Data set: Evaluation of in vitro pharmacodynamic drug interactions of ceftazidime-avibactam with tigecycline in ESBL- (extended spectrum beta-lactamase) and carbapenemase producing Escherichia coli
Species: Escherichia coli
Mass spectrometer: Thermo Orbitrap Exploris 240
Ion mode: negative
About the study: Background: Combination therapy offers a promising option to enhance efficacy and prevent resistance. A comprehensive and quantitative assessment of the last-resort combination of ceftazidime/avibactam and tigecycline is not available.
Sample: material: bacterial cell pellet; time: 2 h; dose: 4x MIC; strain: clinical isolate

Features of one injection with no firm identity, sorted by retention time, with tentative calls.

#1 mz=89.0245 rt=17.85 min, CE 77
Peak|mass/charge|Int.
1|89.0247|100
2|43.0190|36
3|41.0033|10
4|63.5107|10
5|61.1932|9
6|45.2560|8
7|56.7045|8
Ion formula C3H5O3-; adduct and structure open. (p = 1.00).
Fragment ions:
  m/z 41.0033 C2HO- (loss of CH4O2)
  m/z 43.0190 C2H3O- (loss of CH2O2)
  m/z 89.0247 precursor

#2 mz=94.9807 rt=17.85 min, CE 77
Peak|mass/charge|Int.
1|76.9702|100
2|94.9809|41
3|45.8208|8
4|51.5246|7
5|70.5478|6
CH3O3S-; most likely CH4O3S as [M-H]-. No structure assigned. A better scan would help confirm this. (p = 0.78).
Chance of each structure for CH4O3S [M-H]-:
  Methanesulfonic acid, CS(=O)(=O)O 0.29
  C=S(=O)(O)O 0.04
  hydroxymethanesulfinic acid, O=S(O)CO 0.03
  other 0.64
Fragment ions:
  m/z 76.9702 CHO2S- (loss of H2O)
  m/z 94.9809 precursor

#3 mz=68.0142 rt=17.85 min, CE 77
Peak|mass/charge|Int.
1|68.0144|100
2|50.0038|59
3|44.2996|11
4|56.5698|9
C3H2NO-; most likely C3H3NO as [M-H]-. No structure assigned. A better scan would help confirm this. (p = 0.85).
Fragment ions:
  m/z 50.0038 C3N- (loss of H2O)
  m/z 68.0144 precursor

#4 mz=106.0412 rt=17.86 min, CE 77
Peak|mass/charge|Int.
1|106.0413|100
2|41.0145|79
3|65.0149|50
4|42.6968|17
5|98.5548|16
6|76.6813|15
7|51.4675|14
C5H4N3-; most likely C5H5N3 as [M-H]-. No structure assigned. (p = 0.89).
Chance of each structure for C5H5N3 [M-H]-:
  5-ethynyl-1H-imidazol-2-amine, C#Cc1cnc(N)[nH]1 0.10
  CC(CC#N)=NC#N (in silico) 0.04
  other 0.86
Fragment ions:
  m/z 65.0149 C3HN2- (loss of C2H3N)
  m/z 106.0413 precursor

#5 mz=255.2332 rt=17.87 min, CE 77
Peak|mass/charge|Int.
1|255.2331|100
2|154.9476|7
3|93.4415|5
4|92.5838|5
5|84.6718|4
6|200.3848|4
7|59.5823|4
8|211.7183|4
Ion formula C16H31O2-; adduct and structure open. A better scan would help confirm this.

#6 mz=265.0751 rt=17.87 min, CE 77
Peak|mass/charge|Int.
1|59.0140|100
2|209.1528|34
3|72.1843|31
C10H17O6S-; most likely C10H18O6S as [M-H]-. No structure assigned. A better scan would help confirm this. (p = 0.73).
Fragment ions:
  m/z 59.0140 C2H3O2-

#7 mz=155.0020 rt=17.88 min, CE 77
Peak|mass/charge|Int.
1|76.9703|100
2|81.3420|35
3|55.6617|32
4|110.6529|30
Ion formula C3H7O5S-; adduct and structure open. A better scan would help confirm this. (p = 0.93).
Chance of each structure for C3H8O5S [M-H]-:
  methyl 2,2-dihydroxyethanesulfonate, COS(=O)(=O)CC(O)O 0.12
  2-hydroxypropan-2-yl hydrogen sulfate, CC(C)(O)OS(=O)(=O)O 0.04
  2,3-dihydroxypropyl hydrogen sulfite, O=S(O)OCC(O)CO 0.03
  other 0.81
Fragment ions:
  m/z 76.9703 CHO2S- (loss of C2H6O3)

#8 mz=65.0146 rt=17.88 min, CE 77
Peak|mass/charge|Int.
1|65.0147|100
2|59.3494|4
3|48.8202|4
Ion formula C3HN2-; adduct and structure open. A better scan would help confirm this.

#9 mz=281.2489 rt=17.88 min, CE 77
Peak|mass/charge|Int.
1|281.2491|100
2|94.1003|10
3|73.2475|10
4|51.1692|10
Ion formula C18H33O2-; adduct and structure open. A better scan would help confirm this.

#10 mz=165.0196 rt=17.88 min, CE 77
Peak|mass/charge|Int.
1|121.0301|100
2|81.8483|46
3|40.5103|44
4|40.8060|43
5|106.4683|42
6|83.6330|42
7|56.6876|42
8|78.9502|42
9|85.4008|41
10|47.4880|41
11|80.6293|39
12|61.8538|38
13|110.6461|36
Ion formula C8H5O4-; adduct and structure open. A better scan would help confirm this. Some main peaks are unassigned, so the spectrum may be mixed.

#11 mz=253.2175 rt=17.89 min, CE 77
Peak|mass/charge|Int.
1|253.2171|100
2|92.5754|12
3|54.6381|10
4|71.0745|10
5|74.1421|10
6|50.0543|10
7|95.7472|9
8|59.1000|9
Ion formula C16H29O2-; adduct and structure open. A better scan would help confirm this.

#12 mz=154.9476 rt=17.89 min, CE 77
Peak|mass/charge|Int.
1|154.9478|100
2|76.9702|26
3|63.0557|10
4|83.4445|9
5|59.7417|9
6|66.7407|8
Likely inorganic or metal-containing ion. (p = 0.80) The spectrum may be mixed.

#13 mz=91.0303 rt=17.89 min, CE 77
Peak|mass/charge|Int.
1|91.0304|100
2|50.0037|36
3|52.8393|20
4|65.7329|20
Ion formula C5H3N2-; adduct and structure open. A better scan would help confirm this.

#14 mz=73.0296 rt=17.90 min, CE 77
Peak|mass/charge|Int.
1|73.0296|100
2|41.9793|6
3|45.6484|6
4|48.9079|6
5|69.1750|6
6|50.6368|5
Best ion formula, uncertain: C3H5O2-. A better scan would help confirm this.

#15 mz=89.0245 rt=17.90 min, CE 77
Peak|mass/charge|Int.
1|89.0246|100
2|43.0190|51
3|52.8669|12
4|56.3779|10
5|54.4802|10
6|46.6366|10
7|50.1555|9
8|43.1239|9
Ion formula C3H5O3-; adduct and structure open. A better scan would help confirm this.

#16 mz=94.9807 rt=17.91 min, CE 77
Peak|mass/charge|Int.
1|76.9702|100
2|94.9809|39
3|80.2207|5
CH3O3S-; most likely CH4O3S as [M-H]-. No structure assigned. A better scan would help confirm this. (p = 0.78).
Chance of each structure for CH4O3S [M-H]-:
  Methanesulfonic acid, CS(=O)(=O)O 0.29
  C=S(=O)(O)O 0.04
  hydroxymethanesulfinic acid, O=S(O)CO 0.03
  other 0.64
Fragment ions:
  m/z 76.9702 CHO2S- (loss of H2O)
  m/z 94.9809 precursor

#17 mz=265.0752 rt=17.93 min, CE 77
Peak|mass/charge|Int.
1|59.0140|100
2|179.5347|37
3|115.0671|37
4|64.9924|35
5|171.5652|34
Ion formula C10H17O6S-; adduct and structure open. A better scan would help confirm this. Some main peaks are unassigned, so the spectrum may be mixed.

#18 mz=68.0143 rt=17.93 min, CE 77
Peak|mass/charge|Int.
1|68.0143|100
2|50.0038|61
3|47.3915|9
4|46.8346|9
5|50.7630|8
C3H2NO-; most likely C3H3NO as [M-H]-. No structure assigned. A better scan would help confirm this. (p = 0.85).
Fragment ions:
  m/z 50.0038 C3N- (loss of H2O)
  m/z 68.0143 precursor

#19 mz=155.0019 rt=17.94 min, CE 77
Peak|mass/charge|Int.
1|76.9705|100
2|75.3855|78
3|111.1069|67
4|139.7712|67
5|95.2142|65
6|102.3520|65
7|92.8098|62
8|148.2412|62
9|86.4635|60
Ion formula C3H7O5S-; adduct and structure open. A better scan would help confirm this.

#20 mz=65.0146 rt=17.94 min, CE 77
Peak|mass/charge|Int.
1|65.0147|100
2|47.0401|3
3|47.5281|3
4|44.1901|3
Ion formula C3HN2-; adduct and structure open. A better scan would help confirm this.

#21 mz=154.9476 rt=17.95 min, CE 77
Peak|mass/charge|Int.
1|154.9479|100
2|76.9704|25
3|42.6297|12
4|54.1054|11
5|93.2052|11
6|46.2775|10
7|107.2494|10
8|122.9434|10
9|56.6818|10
Best ion formula, uncertain: C2H3O4S2-. A better scan would help confirm this. The spectrum may be mixed.

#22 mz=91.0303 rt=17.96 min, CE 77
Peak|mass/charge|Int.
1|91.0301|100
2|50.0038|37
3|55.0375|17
C5H3N2-; most likely C5H4N2 as [M-H]-. No structure assigned. A better scan would help confirm this. (p = 0.91).
Chance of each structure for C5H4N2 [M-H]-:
  Pyrrole-2-carbonitrile, N#Cc1ccc[nH]1 0.28
  1H-pyrrole-3-carbonitrile, N#Cc1cc[nH]c1 0.05
  other 0.67
Fragment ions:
  m/z 50.0038 C3N- (loss of C2H3N)
  m/z 91.0301 precursor

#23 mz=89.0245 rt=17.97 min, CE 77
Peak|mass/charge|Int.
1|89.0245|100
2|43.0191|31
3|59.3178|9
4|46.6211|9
Ion formula C3H5O3-; adduct and structure open. A better scan would help confirm this. (p = 0.98).
Fragment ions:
  m/z 43.0191 C2H3O- (loss of CH2O2)
  m/z 89.0245 precursor

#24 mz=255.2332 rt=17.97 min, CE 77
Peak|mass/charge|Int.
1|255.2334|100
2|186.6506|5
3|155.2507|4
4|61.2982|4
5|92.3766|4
Ion formula C16H31O2-; adduct and structure open. A better scan would help confirm this.

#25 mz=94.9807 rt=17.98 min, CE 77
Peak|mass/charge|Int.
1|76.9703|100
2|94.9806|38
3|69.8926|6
Ion formula CH3O3S-; adduct and structure open. A better scan would help confirm this. (p = 0.98).
Chance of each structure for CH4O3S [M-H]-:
  Methanesulfonic acid, CS(=O)(=O)O 0.26
  C=S(=O)(O)O 0.06
  hydroxymethanesulfinic acid, O=S(O)CO 0.03
  other 0.65
Fragment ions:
  m/z 76.9703 CHO2S- (loss of H2O)
  m/z 94.9806 precursor
